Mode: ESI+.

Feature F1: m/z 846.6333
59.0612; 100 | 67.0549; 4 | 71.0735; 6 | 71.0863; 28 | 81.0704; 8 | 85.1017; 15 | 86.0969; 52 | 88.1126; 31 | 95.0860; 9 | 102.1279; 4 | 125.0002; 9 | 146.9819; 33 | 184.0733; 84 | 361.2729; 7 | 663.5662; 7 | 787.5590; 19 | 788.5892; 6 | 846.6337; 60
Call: Composition C48H90NNaO7P+; not identified further. Class: Glycerophospholipids. This ion alone may not settle the call. Confidence 0.93. RT 649 s.
Fragment ions: 71.0863: C5H11+; 81.0704: C6H9+; 85.1017: C6H13+; 86.0969: C5H12N+; 88.1126: C5H14N+; 95.0860: C7H11+; 146.9819: C2H5NaO4P+; 787.5590: C45H81NaO7P+ loss of C3H9N; 846.6337: C48H90NNaO7P+ precursor

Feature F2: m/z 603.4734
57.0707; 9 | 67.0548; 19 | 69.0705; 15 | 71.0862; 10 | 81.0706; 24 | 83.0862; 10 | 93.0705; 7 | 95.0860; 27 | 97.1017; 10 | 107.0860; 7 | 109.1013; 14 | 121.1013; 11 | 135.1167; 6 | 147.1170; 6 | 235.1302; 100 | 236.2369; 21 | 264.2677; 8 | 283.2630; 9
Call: A weak lead: CE 12:2;O, C39H64O3, [M+Na]+. Confidence 0.56. RT 661 s.
Fragment ions: 57.0707: C4H9+; 67.0548: C5H7+; 69.0705: C5H9+; 71.0862: C5H11+; 81.0706: C6H9+; 83.0862: C6H11+; 93.0705: C7H9+; 95.0860: C7H11+; 97.1017: C7H13+; 107.0860: C8H11+; 109.1013: C8H13+; 121.1013: C9H13+; 135.1167: C10H15+; 147.1170: C11H15+; 235.1302: C12H20NaO3+; 283.2630: C18H35O2+

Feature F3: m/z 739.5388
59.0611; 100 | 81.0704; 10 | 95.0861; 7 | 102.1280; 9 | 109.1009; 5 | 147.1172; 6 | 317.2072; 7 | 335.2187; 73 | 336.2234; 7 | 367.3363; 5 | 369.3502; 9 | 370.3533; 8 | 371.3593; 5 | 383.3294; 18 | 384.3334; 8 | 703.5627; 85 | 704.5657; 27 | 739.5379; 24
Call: Mass differences fit HCl to 703.5627. Low-mass fragments fit 147.1172 C11H15+, 102.1280 C6H16N+, 95.0861 C7H11+, 81.0704 C6H9+, 59.0611 C2H7N2+. No confident formula. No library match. RT 663 s.

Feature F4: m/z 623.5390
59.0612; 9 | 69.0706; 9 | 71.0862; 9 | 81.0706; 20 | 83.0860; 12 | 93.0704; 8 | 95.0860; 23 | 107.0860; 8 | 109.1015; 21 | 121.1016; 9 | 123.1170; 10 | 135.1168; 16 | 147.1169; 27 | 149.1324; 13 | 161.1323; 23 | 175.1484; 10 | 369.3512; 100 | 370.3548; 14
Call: A weak lead: CE 15:2;O, C42H70O3, [M+H]+. Confidence 0.52. RT 656 s.
Fragment ions: 69.0706: C5H9+; 71.0862: C5H11+; 81.0706: C6H9+; 83.0860: C6H11+; 93.0704: C7H9+; 95.0860: C7H11+; 107.0860: C8H11+; 109.1015: C8H13+; 121.1016: C9H13+; 123.1170: C9H15+; 135.1168: C10H15+; 147.1169: C11H15+; 149.1324: C11H17+; 161.1323: C12H17+; 175.1484: C13H19+; 369.3512: C27H45+

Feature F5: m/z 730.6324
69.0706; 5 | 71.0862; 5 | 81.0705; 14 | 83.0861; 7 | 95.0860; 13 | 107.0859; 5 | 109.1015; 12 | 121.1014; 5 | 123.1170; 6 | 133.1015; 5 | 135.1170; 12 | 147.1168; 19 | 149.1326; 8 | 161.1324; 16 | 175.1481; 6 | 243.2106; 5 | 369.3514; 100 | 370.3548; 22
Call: Likely formula C46H80O5 ([M+NH4]+, ion C46H84NO5+). A better scan would help confirm this. Confidence 0.78. RT 653 s.
Fragment ions: 69.0706: C5H9+; 71.0862: C5H11+; 81.0705: C6H9+; 83.0861: C6H11+; 95.0860: C7H11+; 107.0859: C8H11+; 109.1015: C8H13+; 121.1014: C9H13+; 123.1170: C9H15+; 133.1015: C10H13+; 135.1170: C10H15+; 147.1168: C11H15+; 149.1326: C11H17+; 161.1324: C12H17+; 175.1481: C13H19+; 243.2106: C18H27+; 369.3514: C27H45+

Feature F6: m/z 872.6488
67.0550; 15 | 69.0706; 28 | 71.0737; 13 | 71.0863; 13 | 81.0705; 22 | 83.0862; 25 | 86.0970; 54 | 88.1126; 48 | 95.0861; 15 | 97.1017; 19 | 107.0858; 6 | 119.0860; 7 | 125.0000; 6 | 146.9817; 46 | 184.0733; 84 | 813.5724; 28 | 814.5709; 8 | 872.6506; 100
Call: Tentative composition C50H92NNaO7P+. This ion alone may not settle the call. Confidence 0.88. RT 648 s.
Fragment ions: 67.0550: C5H7+; 69.0706: C5H9+; 71.0863: C5H11+; 81.0705: C6H9+; 83.0862: C6H11+; 86.0970: C5H12N+; 88.1126: C5H14N+; 95.0861: C7H11+; 97.1017: C7H13+; 107.0858: C8H11+; 119.0860: C9H11+; 146.9817: C2H5NaO4P+; 814.5709: C46H82NNaO7P+ loss of C4H10; 872.6506: C50H92NNaO7P+ precursor

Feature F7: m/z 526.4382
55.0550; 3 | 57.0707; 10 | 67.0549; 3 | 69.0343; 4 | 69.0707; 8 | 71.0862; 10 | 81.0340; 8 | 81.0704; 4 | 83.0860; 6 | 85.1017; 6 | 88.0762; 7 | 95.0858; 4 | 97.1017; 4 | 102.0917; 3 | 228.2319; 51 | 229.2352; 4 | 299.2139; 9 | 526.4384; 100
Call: Low-mass fragments fit 97.1017 C7H13+, 95.0858 C7H11+, 88.0762 C4H10NO+, 85.1017 C6H13+, 83.0860 C6H11+, 81.0704 C6H9+, 71.0862 C5H11+, 69.0707 C5H9+, 67.0549 C5H7+, 57.0707 C4H9+, 55.0550 C4H7+. Formula candidates: C31H61NO3P+ 0.11. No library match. RT 645 s.

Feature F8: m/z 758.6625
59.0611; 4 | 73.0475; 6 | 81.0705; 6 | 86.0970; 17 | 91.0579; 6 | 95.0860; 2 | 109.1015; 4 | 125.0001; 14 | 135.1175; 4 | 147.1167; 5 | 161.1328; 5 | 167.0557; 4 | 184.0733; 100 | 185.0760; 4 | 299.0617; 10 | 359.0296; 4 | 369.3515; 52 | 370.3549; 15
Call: Low-mass fragments fit 86.0970 C5H12N+, 81.0705 C6H9+. No confident formula. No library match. RT 654 s.

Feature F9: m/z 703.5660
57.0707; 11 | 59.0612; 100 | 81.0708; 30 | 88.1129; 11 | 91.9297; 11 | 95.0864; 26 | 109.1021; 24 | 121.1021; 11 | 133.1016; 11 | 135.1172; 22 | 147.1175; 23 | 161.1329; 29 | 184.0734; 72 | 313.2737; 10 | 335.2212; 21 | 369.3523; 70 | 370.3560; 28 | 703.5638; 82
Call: Low-mass fragments fit 161.1329 C12H17+, 147.1175 C11H15+, 135.1172 C10H15+, 133.1016 C10H13+, 121.1021 C9H13+, 109.1021 C8H13+, 95.0864 C7H11+, 88.1129 C5H14N+, 81.0708 C6H9+, 59.0612 C2H7N2+, 57.0707 C4H9+. No confident formula. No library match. RT 651 s.

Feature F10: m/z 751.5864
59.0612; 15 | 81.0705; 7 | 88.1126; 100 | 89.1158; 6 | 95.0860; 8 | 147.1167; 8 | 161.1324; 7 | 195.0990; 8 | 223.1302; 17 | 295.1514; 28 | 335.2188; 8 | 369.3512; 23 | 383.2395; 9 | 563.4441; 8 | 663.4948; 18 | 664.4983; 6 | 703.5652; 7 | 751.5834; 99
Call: Low-mass fragments fit 95.0860 C7H11+, 88.1126 C5H14N+, 81.0705 C6H9+, 59.0612 C2H7N2+. No confident formula. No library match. RT 651 s.

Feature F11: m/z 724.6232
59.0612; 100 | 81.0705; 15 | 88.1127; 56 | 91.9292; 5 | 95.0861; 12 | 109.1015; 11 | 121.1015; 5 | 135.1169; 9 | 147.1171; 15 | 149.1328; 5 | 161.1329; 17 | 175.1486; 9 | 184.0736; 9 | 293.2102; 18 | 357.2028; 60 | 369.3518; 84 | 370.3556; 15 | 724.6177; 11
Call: Tentative composition C47H82NO4+. Confidence 0.87. RT 648 s.
Fragment ions: 81.0705: C6H9+; 95.0861: C7H11+; 109.1015: C8H13+; 121.1015: C9H13+; 135.1169: C10H15+; 147.1171: C11H15+; 149.1328: C11H17+; 161.1329: C12H17+; 175.1486: C13H19+; 293.2102: C18H29O3+; 369.3518: C27H45+; 724.6177: C47H82NO4+ precursor

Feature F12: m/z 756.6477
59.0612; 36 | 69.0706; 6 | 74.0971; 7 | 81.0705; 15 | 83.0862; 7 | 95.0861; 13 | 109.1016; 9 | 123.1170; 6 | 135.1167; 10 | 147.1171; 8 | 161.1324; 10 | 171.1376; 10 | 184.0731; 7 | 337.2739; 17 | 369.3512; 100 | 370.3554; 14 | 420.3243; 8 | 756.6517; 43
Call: Low-mass fragments fit 147.1171 C11H15+, 123.1170 C9H15+, 109.1016 C8H13+, 95.0861 C7H11+, 83.0862 C6H11+, 81.0705 C6H9+, 74.0971 C4H12N+, 69.0706 C5H9+, 59.0612 C2H7N2+. No confident formula. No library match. RT 656 s.

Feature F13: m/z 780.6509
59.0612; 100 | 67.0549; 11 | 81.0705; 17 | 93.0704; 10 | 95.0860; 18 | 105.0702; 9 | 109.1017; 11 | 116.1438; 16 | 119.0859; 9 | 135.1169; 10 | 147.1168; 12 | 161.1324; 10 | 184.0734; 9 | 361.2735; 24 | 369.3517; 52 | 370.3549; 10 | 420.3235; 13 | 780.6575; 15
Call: Low-mass fragments fit 135.1169 C10H15+, 119.0859 C9H11+, 116.1438 C7H18N+, 109.1017 C8H13+, 105.0702 C8H9+, 95.0860 C7H11+, 93.0704 C7H9+, 81.0705 C6H9+, 67.0549 C5H7+, 59.0612 C2H7N2+. No confident formula. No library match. RT 650 s.

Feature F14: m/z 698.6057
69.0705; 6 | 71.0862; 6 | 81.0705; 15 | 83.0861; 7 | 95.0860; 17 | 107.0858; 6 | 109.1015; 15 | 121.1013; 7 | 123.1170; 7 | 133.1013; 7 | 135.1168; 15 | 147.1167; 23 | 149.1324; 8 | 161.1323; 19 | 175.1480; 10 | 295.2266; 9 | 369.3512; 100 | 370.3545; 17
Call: Likely formula C45H76O4 ([M+NH4]+, ion C45H80NO4+). Confidence 0.80. RT 657 s.
Fragment ions: 69.0705: C5H9+; 71.0862: C5H11+; 81.0705: C6H9+; 83.0861: C6H11+; 95.0860: C7H11+; 107.0858: C8H11+; 109.1015: C8H13+; 121.1013: C9H13+; 123.1170: C9H15+; 133.1013: C10H13+; 135.1168: C10H15+; 147.1167: C11H15+; 149.1324: C11H17+; 161.1323: C12H17+; 175.1480: C13H19+; 295.2266: C18H31O3+; 369.3512: C27H45+

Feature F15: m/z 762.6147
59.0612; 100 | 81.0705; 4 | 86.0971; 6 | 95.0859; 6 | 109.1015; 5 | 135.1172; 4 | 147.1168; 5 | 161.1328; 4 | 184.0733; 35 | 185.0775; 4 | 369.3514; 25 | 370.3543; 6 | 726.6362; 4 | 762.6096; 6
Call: Low-mass fragments fit 95.0859 C7H11+, 86.0971 C5H12N+, 59.0612 C2H7N2+. No confident formula. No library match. RT 660 s.

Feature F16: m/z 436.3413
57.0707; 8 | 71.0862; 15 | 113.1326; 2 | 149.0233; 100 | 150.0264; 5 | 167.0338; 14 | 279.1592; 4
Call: Likely formula C26H42O4 ([M+NH4]+, ion C26H46NO4+). Confidence 0.93. RT 663 s.
Fragment ions: 57.0707: C4H9+; 71.0862: C5H11+; 149.0233: C8H5O3+; 167.0338: C8H7O4+; 279.1592: C16H23O4+
Chance of each structure for C26H42O4 [M+NH4]+: Dinonyl phthalate, CCCCCCCCCOC(=O)c1ccccc1C(=O)OCCCCCCCCC, p=0.11; Octyl decyl phthalate, CCCCCCCCCCOC(=O)c1ccccc1C(=O)OCCCCCCCC, p=0.05; 1-O-heptyl 2-O-undecyl benzene-1,2-dicarboxylate, CCCCCCCCCCCOC(=O)c1ccccc1C(=O)OCCCCCCC, p=0.04; bis(2-ethylheptyl) benzene-1,2-dicarboxylate, CCCCCC(CC)COC(=O)c1ccccc1C(=O)OCC(CC)CCCCC, p=0.03; not listed, p=0.77

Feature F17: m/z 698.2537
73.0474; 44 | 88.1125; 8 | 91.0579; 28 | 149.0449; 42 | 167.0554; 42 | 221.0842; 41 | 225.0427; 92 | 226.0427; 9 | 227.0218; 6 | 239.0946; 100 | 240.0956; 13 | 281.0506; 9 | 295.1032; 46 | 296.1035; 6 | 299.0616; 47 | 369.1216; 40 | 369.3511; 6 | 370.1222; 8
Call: Reads as siloxane background ion. Confidence 0.95. RT 662 s.

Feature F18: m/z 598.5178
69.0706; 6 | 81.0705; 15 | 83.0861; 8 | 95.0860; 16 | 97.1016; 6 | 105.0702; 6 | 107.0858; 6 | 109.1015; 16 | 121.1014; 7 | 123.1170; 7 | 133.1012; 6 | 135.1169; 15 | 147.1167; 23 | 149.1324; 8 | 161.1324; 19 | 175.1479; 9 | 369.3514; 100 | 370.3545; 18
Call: A weak lead: CE 12:2;O, C39H64O3, [M+NH4]+. Confidence 0.53. RT 659 s.
Fragment ions: 69.0706: C5H9+; 81.0705: C6H9+; 83.0861: C6H11+; 95.0860: C7H11+; 97.1016: C7H13+; 105.0702: C8H9+; 107.0858: C8H11+; 109.1015: C8H13+; 121.1014: C9H13+; 123.1170: C9H15+; 133.1012: C10H13+; 135.1169: C10H15+; 147.1167: C11H15+; 149.1324: C11H17+; 161.1324: C12H17+; 175.1479: C13H19+; 369.3514: C27H45+

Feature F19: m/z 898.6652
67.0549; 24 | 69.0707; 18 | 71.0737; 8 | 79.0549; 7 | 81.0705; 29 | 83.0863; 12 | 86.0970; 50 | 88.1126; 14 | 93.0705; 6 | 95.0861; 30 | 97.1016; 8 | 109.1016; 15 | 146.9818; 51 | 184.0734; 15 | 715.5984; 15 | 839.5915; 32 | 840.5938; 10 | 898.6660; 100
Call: Likely the lipid PC O-44:6 (C52H94NO7P, [M+Na]+). This ion alone may not settle the call. Confidence 0.90. RT 650 s.
Fragment ions: 67.0549: C5H7+; 69.0707: C5H9+; 79.0549: C6H7+; 81.0705: C6H9+; 83.0863: C6H11+; 86.0970: C5H12N+; 88.1126: C5H14N+; 93.0705: C7H9+; 95.0861: C7H11+; 97.1016: C7H13+; 109.1016: C8H13+; 146.9818: C2H5NaO4P+; 839.5915: C49H85NaO7P+ loss of C3H9N; 898.6660: C52H94NNaO7P+ precursor

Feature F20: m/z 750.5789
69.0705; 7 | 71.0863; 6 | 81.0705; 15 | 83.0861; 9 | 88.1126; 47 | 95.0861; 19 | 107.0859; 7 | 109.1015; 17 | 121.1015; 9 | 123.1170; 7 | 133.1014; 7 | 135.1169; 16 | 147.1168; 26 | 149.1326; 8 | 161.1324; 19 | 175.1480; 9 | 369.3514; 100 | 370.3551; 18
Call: Low-mass fragments fit 149.1326 C11H17+, 147.1168 C11H15+, 135.1169 C10H15+, 133.1014 C10H13+, 123.1170 C9H15+, 121.1015 C9H13+, 109.1015 C8H13+, 107.0859 C8H11+, 95.0861 C7H11+, 88.1126 C5H14N+, 83.0861 C6H11+, 81.0705 C6H9+, 71.0863 C5H11+, 69.0705 C5H9+. Formula candidates: C51H76NO3+ 0.13. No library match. RT 657 s.

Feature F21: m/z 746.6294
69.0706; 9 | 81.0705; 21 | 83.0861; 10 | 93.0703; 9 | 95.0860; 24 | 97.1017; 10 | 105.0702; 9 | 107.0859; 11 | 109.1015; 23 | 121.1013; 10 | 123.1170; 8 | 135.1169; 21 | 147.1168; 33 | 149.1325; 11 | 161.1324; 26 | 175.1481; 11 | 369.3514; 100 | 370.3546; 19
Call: Formula candidates: C46H84NO6+ 0.66. If right, neutral C46H80O6, [M+NH4]+. Assuming C46H84NO6+: fragments: 369.3514 C27H45+, 175.1481 C13H19+, 161.1324 C12H17+, 149.1325 C11H17+, 147.1168 C11H15+, 135.1169 C10H15+, 123.1170 C9H15+, 121.1013 C9H13+, 109.1015 C8H13+, 107.0859 C8H11+, 105.0702 C8H9+, 97.1017 C7H13+, 95.0860 C7H11+, 93.0703 C7H9+, 83.0861 C6H11+, 81.0705 C6H9+, 69.0706 C5H9+. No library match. RT 651 s.

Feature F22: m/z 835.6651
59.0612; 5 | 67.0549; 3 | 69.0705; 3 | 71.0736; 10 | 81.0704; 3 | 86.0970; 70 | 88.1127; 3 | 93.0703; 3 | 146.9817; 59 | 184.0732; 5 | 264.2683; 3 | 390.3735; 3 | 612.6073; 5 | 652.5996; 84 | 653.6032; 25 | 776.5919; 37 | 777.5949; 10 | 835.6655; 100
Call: Likely the lipid SM 42:2;O2 (C47H93N2O6P, [M+Na]+). Confidence 0.90. RT 652 s.
Fragment ions: 59.0612: C2H7N2+; 86.0970: C5H12N+; 776.5919: C44H84NNaO6P+ loss of C3H9N; 835.6655: C47H93N2NaO6P+ precursor

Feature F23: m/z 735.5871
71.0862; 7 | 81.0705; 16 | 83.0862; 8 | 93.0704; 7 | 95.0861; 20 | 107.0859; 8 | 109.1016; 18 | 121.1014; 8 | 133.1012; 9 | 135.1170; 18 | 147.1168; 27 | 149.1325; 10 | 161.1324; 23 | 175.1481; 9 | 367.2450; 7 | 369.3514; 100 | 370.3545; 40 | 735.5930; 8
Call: Likely formula C46H80O5 ([M+Na]+, ion C46H80NaO5+). This ion alone may not settle the call. Confidence 0.77. RT 662 s.
Fragment ions: 71.0862: C5H11+; 81.0705: C6H9+; 83.0862: C6H11+; 93.0704: C7H9+; 95.0861: C7H11+; 107.0859: C8H11+; 109.1016: C8H13+; 121.1014: C9H13+; 133.1012: C10H13+; 135.1170: C10H15+; 147.1168: C11H15+; 149.1325: C11H17+; 161.1324: C12H17+; 175.1481: C13H19+; 735.5930: C46H80NaO5+ precursor

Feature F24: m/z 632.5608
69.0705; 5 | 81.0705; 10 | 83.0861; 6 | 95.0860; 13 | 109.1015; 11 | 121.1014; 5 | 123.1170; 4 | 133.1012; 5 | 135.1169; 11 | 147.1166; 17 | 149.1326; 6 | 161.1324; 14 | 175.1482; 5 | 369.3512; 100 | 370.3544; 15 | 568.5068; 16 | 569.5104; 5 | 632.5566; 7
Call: Tentative composition C40H74NO4+. Confidence 0.74. RT 664 s.
Fragment ions: 69.0705: C5H9+; 81.0705: C6H9+; 83.0861: C6H11+; 95.0860: C7H11+; 109.1015: C8H13+; 121.1014: C9H13+; 123.1170: C9H15+; 133.1012: C10H13+; 135.1169: C10H15+; 147.1166: C11H15+; 149.1326: C11H17+; 161.1324: C12H17+; 175.1482: C13H19+; 369.3512: C27H45+; 568.5068: C38H66NO2+ loss of C2H8O2; 632.5566: C40H74NO4+ precursor

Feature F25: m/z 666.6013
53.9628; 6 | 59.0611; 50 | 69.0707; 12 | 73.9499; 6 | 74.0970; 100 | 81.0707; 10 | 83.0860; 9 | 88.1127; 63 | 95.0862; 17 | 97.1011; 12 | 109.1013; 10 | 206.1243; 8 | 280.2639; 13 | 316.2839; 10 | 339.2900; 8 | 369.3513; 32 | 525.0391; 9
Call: Tentative composition C41H80NO5+. Confidence 0.76. RT 659 s.
Fragment ions: 69.0707: C5H9+; 81.0707: C6H9+; 83.0860: C6H11+; 95.0862: C7H11+; 97.1011: C7H13+; 109.1013: C8H13+; 280.2639: C18H34NO+; 316.2839: C18H38NO3+; 339.2900: C21H39O3+

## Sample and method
Preparation in this study: Plasma lipids extracted with chloroform/methanol (2:1); Ultimate 3000 LC with X-select CSH C18 column, Q-Exactive in data-dependent mode, ESI+ and ESI-; pooled plasma QC.
Run type: pooled QC
Data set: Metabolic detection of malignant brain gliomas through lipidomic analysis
Keywords: Malignant brain gliomas, Lipidomics
Accession: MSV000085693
